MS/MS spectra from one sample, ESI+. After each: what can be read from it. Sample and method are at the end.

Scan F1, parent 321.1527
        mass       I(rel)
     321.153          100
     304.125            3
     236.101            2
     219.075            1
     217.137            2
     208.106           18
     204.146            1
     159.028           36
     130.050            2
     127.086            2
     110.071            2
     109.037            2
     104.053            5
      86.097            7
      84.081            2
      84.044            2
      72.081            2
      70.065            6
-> Low-mass fragments fit 130.050 C5H8NO3+, 86.097 C5H12N+, 84.081 C5H10N+, 72.081 C4H10N+, 70.065 C4H8N+. Commonly read as 86.097 (leucine or isoleucine immonium), 70.065 (proline immonium), though other structures fit. Formula candidates: C13H22N4NaO4+ (83% of fragment height). RT = 79 s

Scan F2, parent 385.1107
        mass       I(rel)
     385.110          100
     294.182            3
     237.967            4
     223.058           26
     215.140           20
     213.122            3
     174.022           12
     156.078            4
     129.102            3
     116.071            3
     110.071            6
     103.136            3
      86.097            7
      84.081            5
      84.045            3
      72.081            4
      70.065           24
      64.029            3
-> Precursor loses C6H10O5 to 223.058. Low-mass fragments fit 116.071 C5H10NO2+, 86.097 C5H12N+, 84.081 C5H10N+, 84.045 C4H6NO+, 72.081 C4H10N+, 70.065 C4H8N+. Commonly read as 86.097 (leucine or isoleucine immonium), 84.081 (lysine or pipecolate immonium), 70.065 (proline immonium), though other structures fit. Formula candidates: C11H22N4O9P+ (77% of fragment height). RT = 79 s

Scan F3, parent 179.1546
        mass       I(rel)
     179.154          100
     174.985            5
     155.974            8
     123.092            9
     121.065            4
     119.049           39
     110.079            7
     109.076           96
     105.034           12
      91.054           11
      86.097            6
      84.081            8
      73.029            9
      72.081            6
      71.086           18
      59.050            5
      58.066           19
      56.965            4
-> Best ion formula, uncertain: C11H19N2+. RT = 80 s.
Assigned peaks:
58.066 C3H8N+
71.086 C5H11+
72.081 C4H10N+
84.081 C5H10N+ (loss of C6H9N)
86.097 C5H12N+ (loss of C6H7N)
91.054 C7H7+ (loss of C4H12N2)
109.076 C6H9N2+ (loss of C5H10)
123.092 C7H11N2+ (loss of C4H8)
179.154 precursor

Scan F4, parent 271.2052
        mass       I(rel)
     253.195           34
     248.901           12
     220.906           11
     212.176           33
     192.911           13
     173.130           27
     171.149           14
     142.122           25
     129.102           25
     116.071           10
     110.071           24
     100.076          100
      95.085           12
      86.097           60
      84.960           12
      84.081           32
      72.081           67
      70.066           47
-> Precursor loses H2O to 253.195. Low-mass fragments fit 95.085 C7H11+, 70.066 C4H8N+. Commonly read as 70.066 (proline immonium), though other structures fit. RT = 81 s

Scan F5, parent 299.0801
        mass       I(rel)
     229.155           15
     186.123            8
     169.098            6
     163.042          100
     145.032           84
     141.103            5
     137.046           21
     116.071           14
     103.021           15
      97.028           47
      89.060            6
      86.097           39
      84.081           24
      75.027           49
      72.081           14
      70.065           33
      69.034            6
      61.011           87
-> Likely 5'-Methylthioinosine, CSCC1OC(n2cnc3c(=O)[nH]cnc32)C(O)C1O (C11H14N4O4S, [M+H]+). Likely class: 5'-deoxyribonucleosides. RT = 82 s.
Candidates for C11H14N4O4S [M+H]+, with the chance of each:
5'-Methylthioinosine, CSCC1OC(n2cnc3c(=O)[nH]cnc32)C(O)C1O, p=0.75
other, p=0.25
Assigned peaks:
61.011 C2H5S+
69.034 C4H5O+
70.065 C4H8N+
72.081 C4H10N+
75.027 C3H7S+
84.081 C5H10N+
86.097 C5H12N+
89.060 C4H9O2+
97.028 C5H5O2+
103.021 C4H7OS+
116.071 C5H10NO2+
137.046 C5H5N4O+ (*n1cnc2c(=O)[nH]cnc21)
141.103 C7H13N2O+
145.032 C6H9O2S+
163.042 C6H11O3S+ (*C1OC(CSC)C(O)C1O)
169.098 C8H13N2O2+

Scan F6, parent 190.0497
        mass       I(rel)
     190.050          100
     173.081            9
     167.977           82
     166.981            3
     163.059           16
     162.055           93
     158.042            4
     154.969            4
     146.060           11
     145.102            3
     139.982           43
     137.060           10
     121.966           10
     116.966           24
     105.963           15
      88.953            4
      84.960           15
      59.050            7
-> Likely Kynurenic acid, O=C(O)c1cc(=O)c2ccccc2[nH]1 (C10H7NO3, [M+H]+). Some main peaks are unassigned, so the spectrum may be mixed. RT = 83 s

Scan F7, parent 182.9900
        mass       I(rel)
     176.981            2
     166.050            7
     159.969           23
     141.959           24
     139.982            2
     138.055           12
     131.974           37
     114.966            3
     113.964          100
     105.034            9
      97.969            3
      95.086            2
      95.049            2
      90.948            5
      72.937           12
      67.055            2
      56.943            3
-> Reads as inorganic or metal-containing ion. RT = 83 s

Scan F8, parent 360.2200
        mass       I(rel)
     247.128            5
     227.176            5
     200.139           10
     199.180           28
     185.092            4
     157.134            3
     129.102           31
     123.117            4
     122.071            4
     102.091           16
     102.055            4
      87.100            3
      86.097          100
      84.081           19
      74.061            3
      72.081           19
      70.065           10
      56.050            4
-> Low-mass fragments fit 86.097 C5H12N+, 84.081 C5H10N+, 72.081 C4H10N+, 70.065 C4H8N+. Commonly read as 86.097 (leucine or isoleucine immonium), 84.081 (lysine or pipecolate immonium), though other structures fit. RT = 84 s

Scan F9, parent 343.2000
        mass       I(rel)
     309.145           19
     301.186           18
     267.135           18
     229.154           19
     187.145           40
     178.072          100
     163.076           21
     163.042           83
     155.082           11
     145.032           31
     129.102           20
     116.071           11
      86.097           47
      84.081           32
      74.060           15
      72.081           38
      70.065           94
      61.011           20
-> Likely formula C15H26N4O5 ([M+H]+, ion C15H27N4O5+). RT = 84 s.
Assigned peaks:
70.065 C4H8N+
72.081 C4H10N+
74.060 C3H8NO+
84.081 C5H10N+
86.097 C5H12N+
116.071 C5H10NO2+
129.102 C6H13N2O+
155.082 C7H11N2O2+
163.076 C10H11O2+
187.145 C9H19N2O2+
229.154 C11H21N2O3+
267.135 C13H19N2O4+ (loss of C2H8N2O)
301.186 C13H25N4O4+ (loss of C2H2O)

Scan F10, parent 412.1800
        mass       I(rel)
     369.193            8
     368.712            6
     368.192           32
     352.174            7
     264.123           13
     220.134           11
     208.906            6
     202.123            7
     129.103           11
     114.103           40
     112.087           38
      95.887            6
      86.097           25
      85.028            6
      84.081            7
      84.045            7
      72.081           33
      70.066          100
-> Precursor loses CO2 to 368.192. Low-mass fragments fit 129.103 C6H13N2O+, 86.097 C5H12N+, 85.028 C4H5O2+, 84.081 C5H10N+, 84.045 C4H6NO+, 72.081 C4H10N+, 70.066 C4H8N+. Commonly read as 86.097 (leucine or isoleucine immonium), 70.066 (proline immonium), though other structures fit. Formula candidates: C21H26N5O2S+ (80% of fragment height). RT = 86 s

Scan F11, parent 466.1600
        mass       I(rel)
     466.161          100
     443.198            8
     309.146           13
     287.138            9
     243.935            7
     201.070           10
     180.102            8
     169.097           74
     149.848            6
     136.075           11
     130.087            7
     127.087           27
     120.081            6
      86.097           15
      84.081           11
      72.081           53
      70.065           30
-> Low-mass fragments fit 130.087 C6H12NO2+, 120.081 C8H10N+, 86.097 C5H12N+, 84.081 C5H10N+, 72.081 C4H10N+, 70.065 C4H8N+. Commonly read as 86.097 (leucine or isoleucine immonium), 84.081 (lysine or pipecolate immonium), 70.065 (proline immonium), though other structures fit. Formula candidates: C24H24N3O7+ (87% of fragment height). RT = 86 s

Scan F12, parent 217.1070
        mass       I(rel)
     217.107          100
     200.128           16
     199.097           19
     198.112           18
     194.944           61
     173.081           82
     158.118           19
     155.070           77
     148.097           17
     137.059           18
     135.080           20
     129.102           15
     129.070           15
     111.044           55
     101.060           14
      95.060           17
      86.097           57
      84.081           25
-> Precursor loses H2O to 199.097. Low-mass fragments fit 148.097 C6H14NO3+, 95.060 C5H7N2+, 86.097 C5H12N+, 84.081 C5H10N+. Commonly read as 86.097 (leucine or isoleucine immonium), 84.081 (lysine or pipecolate immonium), though other structures fit. RT = 86 s

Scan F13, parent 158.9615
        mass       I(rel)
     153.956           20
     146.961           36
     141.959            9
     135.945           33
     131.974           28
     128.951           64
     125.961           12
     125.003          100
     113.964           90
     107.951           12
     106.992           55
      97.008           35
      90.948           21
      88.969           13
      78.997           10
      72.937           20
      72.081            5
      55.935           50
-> Reads as inorganic or metal-containing ion. RT = 87 s

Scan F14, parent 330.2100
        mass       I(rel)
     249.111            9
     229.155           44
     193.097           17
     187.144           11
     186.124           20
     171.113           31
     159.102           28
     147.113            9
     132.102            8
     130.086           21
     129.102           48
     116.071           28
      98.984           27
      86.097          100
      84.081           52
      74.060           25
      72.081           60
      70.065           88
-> Low-mass fragments fit 147.113 C6H15N2O2+, 116.071 C5H10NO2+, 86.097 C5H12N+, 84.081 C5H10N+, 74.060 C3H8NO+, 72.081 C4H10N+, 70.065 C4H8N+. Commonly read as 86.097 (leucine or isoleucine immonium), 84.081 (lysine or pipecolate immonium), 70.065 (proline immonium), though other structures fit. Formula candidates: C17H32NO3S+ (59% of fragment height). RT = 87 s

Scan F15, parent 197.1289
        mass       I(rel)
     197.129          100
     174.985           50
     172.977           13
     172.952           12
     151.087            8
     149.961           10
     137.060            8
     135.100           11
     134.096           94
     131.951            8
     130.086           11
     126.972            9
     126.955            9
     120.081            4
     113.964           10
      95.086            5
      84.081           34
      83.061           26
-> Likely formula C10H16N2O2 ([M+H]+, ion C10H17N2O2+). RT = 88 s.
Assigned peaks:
83.061 C4H7N2+
84.081 C5H10N+
95.086 C7H11+
120.081 C8H10N+ (loss of C2H7NO2)
130.086 C6H12NO2+ (loss of C4H5N)
134.096 C9H12N+ (loss of CH5NO2)
137.060 C8H9O2+ (loss of C2H8N2)
151.087 C8H11N2O+ (loss of C2H6O)
197.129 precursor

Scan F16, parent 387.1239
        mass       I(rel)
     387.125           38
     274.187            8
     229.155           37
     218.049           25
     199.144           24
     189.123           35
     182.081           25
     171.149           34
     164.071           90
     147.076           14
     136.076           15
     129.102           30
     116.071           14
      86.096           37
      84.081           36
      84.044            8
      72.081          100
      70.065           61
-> Low-mass fragments fit 147.076 C5H11N2O3+, 116.071 C5H10NO2+, 86.096 C5H12N+, 84.081 C5H10N+, 84.044 C4H6NO+, 72.081 C4H10N+, 70.065 C4H8N+. Commonly read as 86.096 (leucine or isoleucine immonium), 84.081 (lysine or pipecolate immonium), 70.065 (proline immonium), though other structures fit. Formula candidates: C12H23N2O12+ (90% of fragment height). RT = 89 s

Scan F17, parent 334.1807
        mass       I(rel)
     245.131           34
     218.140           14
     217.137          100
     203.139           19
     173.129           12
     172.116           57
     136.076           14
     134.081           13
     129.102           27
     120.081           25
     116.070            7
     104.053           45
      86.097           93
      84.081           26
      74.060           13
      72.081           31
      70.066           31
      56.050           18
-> Tentatively Met-Leu-Ala, CSCCC(N)C(=O)NC(CC(C)C)C(=O)NC(C)C(=O)O or a related isomer (C14H27N3O4S, [M+H]+). RT = 90 s.
Candidates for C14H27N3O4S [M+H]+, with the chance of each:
Met-Leu-Ala, CSCCC(N)C(=O)NC(CC(C)C)C(=O)NC(C)C(=O)O, p=0.14
Met-Ile-Ala, CCC(C)C(NC(=O)C(N)CCSC)C(=O)NC(C)C(=O)O, p=0.09
other, p=0.77
Assigned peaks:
56.050 C3H6N+
70.066 C4H8N+
72.081 C4H10N+
74.060 C3H8NO+
84.081 C5H10N+
86.097 C5H12N+
104.053 C4H10NS+
116.070 C5H10NO2+
120.081 C8H10N+
129.102 C6H13N2O+
134.081 C5H12NO3+
136.076 C8H10NO+
172.116 C9H18NS+
173.129 C8H17N2O2+
203.139 C9H19N2O3+
217.137 C10H21N2OS+
245.131 C11H21N2O2S+ (loss of C3H7NO2)

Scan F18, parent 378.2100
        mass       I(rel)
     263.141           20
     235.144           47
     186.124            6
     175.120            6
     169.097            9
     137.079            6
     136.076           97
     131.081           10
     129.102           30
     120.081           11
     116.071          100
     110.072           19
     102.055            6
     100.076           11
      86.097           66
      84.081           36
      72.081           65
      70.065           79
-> Low-mass fragments fit 131.081 C5H11N2O2+, 120.081 C8H10N+, 116.071 C5H10NO2+, 102.055 C4H8NO2+, 86.097 C5H12N+, 84.081 C5H10N+, 72.081 C4H10N+, 70.065 C4H8N+. Commonly read as 86.097 (leucine or isoleucine immonium), 84.081 (lysine or pipecolate immonium), 70.065 (proline immonium), though other structures fit. RT = 92 s

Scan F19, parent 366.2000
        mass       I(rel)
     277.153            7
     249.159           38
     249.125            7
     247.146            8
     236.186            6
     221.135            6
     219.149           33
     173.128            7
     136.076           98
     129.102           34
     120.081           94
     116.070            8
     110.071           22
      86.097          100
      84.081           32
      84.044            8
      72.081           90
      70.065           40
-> Low-mass fragments fit 120.081 C8H10N+, 116.070 C5H10NO2+, 110.071 C5H8N3+, 86.097 C5H12N+, 84.081 C5H10N+, 84.044 C4H6NO+, 72.081 C4H10N+, 70.065 C4H8N+. Commonly read as 120.081 (phenylalanine immonium), 110.071 (histidine immonium), 86.097 (leucine or isoleucine immonium), though other structures fit. RT = 92 s

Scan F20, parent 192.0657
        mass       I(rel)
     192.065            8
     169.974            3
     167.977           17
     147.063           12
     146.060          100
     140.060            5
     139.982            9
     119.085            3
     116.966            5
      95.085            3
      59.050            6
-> Likely formula C10H9NO3 ([M+H]+, ion C10H10NO3+). This scan alone may not settle the call. RT = 92 s.
Assigned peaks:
146.060 C9H8NO+ (loss of CH2O2)
192.065 precursor

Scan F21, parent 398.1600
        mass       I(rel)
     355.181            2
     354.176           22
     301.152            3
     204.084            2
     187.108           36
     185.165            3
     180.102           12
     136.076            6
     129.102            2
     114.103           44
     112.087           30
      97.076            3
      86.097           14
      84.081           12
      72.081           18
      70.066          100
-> Low-mass fragments fit 136.076 C8H10NO+, 86.097 C5H12N+, 84.081 C5H10N+, 72.081 C4H10N+, 70.066 C4H8N+. Commonly read as 70.066 (proline immonium), though other structures fit. RT = 93 s

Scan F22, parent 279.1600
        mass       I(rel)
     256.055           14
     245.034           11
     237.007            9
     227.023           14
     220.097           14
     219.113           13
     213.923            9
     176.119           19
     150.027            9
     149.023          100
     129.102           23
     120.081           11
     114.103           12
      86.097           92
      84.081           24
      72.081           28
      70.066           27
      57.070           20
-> Low-mass fragments fit 120.081 C8H10N+, 86.097 C5H12N+, 84.081 C5H10N+, 72.081 C4H10N+, 70.066 C4H8N+, 57.070 C4H9+. Commonly read as 86.097 (leucine or isoleucine immonium), 84.081 (lysine or pipecolate immonium), 70.066 (proline immonium), though other structures fit. RT = 93 s

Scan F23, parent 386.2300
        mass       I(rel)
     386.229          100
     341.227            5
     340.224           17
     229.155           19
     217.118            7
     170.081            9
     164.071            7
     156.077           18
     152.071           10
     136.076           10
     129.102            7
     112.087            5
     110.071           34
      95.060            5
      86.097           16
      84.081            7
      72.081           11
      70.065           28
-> Likely formula C18H31N3O6 ([M+H]+, ion C18H32N3O6+). RT = 93 s.
Assigned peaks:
70.065 C4H8N+
72.081 C4H10N+
84.081 C5H10N+
86.097 C5H12N+
95.060 C5H7N2+
110.071 C5H8N3+
112.087 C5H10N3+
129.102 C6H13N2O+
136.076 C8H10NO+
152.071 C8H10NO2+
156.077 C6H10N3O2+
164.071 C9H10NO2+
170.081 C8H12NO3+
217.118 C9H17N2O4+
229.155 C11H21N2O3+
340.224 C17H30N3O4+ (loss of CH2O2)
386.229 precursor

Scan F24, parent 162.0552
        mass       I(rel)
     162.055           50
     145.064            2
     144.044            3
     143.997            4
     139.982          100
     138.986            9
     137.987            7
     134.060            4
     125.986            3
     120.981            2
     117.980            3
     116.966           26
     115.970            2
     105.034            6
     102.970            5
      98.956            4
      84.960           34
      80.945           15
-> Composition C9H8NO2+; not identified further. Possibly formed in the source. Some main peaks are unassigned, so the spectrum may be mixed. RT = 94 s

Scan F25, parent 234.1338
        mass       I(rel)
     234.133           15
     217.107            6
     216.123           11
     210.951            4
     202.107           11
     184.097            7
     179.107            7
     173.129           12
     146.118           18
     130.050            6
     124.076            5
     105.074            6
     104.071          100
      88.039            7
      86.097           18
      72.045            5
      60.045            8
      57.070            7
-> Tentatively Methyl pantothenate, COC(=O)CCNC(=O)C(O)C(C)(C)CO (C10H19NO5, [M+H]+). RT = 94 s.
Candidates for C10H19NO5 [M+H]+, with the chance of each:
Methyl pantothenate, COC(=O)CCNC(=O)C(O)C(C)(C)CO, p=0.62
other, p=0.38
Assigned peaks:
57.070 C4H9+
60.045 C2H6NO+
72.045 C3H6NO+
86.097 C5H12N+
88.039 C3H6NO2+
104.071 C4H10NO2+
124.076 C7H10NO+
130.050 C5H8NO3+
146.118 C7H16NO2+ (loss of C3H4O3)
184.097 C9H14NO3+ (loss of CH6O2)
202.107 C9H16NO4+ (loss of CH4O)
216.123 C10H18NO4+ (loss of H2O)
217.107 C10H17O5+ (loss of NH3)
234.133 precursor

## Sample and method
Organism or sample type: Rattus norvegicus
Acquired on: Q Exactive
Study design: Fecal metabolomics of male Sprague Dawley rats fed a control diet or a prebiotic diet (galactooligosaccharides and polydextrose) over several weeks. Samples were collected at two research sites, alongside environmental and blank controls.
Material: feces
Dataset: ONR RatStudy
Tags: Sleep Deprivation
